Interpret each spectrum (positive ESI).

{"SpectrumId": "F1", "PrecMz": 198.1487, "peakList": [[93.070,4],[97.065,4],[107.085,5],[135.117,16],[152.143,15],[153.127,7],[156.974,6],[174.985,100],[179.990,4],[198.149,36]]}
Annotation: The ion is C11H20NO2+. This ion alone may not settle the call. RT 1.4 min.

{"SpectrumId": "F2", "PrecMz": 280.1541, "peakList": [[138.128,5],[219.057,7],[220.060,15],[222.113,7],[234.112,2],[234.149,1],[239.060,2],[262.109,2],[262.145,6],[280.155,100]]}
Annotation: Tentative composition C15H22NO4+. RT 1.3 min.

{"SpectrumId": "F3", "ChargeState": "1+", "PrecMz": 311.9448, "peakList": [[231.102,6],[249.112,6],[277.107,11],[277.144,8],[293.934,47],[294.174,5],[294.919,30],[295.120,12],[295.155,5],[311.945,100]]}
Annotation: Mass differences fit NH3 to 294.919, H2O to 293.934. RT 1.5 min.

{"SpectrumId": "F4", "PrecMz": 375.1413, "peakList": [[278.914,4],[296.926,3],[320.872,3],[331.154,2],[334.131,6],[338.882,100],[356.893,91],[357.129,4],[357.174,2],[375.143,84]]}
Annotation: The ion is C18H24NaO7+. This ion alone may not settle the call. RT 1.2 min.

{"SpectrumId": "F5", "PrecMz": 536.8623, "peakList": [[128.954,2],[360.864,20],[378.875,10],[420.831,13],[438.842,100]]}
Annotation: Reads as inorganic or metal-containing ion. (p = 0.80). RT 1.4 min.

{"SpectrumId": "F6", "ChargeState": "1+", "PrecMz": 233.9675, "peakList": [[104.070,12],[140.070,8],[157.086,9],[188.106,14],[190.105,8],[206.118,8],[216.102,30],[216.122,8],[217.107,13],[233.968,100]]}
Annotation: Unassigned. RT 1.5 min.

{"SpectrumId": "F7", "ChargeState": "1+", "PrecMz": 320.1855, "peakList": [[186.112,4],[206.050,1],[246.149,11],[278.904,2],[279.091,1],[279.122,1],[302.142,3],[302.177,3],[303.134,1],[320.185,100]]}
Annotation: Tentative composition C18H26NO4+. (p = 0.81). RT 1.5 min.
Peak formulas, by exact mass: m/z 186.112 C9H16NO3+ | m/z 246.149 C15H20NO2+ (C3H6O2 lost) | m/z 320.185 C18H26NO4+ (precursor)
Ranked candidates for C18H25NO4 [M+H]+: CC1=CC2(CCCCN3C(C4CC(C)C(=O)O4)CCC32)OC1=O 0.16 | none of these 0.84

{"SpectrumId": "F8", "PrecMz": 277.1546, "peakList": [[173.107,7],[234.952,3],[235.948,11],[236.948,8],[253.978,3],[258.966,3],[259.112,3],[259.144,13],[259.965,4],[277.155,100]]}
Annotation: Tentative composition C15H21N2O3+. This ion alone may not settle the call. RT 1.9 min.

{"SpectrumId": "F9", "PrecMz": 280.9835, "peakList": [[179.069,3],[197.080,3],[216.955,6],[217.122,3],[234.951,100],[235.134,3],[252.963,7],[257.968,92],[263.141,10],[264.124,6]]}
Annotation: Reads as inorganic or metal-containing ion. (p = 0.80). RT 1.8 min.

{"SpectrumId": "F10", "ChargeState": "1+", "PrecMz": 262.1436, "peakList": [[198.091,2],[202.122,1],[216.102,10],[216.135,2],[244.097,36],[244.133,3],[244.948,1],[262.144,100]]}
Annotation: Ion C15H20NO3+, likely [M+H]+ of C15H19NO3; structure open. RT 1.2 min.

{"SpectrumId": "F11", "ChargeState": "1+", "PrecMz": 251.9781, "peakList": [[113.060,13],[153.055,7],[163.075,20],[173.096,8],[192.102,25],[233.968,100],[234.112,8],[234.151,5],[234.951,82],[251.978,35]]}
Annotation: Reads as inorganic or metal-containing ion. (p = 0.80). RT 1.7 min.

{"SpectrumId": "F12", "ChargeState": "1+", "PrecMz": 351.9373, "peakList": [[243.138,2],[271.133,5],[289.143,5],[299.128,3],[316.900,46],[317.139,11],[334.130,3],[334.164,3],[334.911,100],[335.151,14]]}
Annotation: Candidate ion formulas, none certain: C14H8BrClNO3+, score 0.13. Mass differences fit NH3 to 334.911, H2O + NH3 to 316.900. RT 1.5 min.

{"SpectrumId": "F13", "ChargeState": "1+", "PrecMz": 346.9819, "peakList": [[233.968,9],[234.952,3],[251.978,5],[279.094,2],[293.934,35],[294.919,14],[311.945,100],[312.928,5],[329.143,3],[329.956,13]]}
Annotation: Reads as inorganic or metal-containing ion. (p = 0.80). RT 1.7 min.

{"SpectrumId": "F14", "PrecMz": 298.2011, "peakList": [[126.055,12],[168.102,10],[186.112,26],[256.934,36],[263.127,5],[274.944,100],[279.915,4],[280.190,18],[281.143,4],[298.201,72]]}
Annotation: Mass differences fit H2O to 280.190. Fragments with one fitting formula: 168.102 C9H14NO2+, 126.055 C6H8NO2+. RT 1.7 min.

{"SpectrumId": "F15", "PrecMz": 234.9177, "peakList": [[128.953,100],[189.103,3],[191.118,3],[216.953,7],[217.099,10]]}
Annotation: Reads as inorganic or metal-containing ion. (p = 0.80). RT 1.4 min.

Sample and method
Source given for the study: environmental samples
Instrument: Q Exactive
Study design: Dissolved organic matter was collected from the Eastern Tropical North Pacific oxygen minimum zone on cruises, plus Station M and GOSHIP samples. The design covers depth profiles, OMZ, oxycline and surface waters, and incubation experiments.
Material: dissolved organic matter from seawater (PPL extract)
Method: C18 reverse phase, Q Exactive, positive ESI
Extract: solid phase extraction (PPL), methanol
Study: Lab ETNP 2017 and 2018
MassIVE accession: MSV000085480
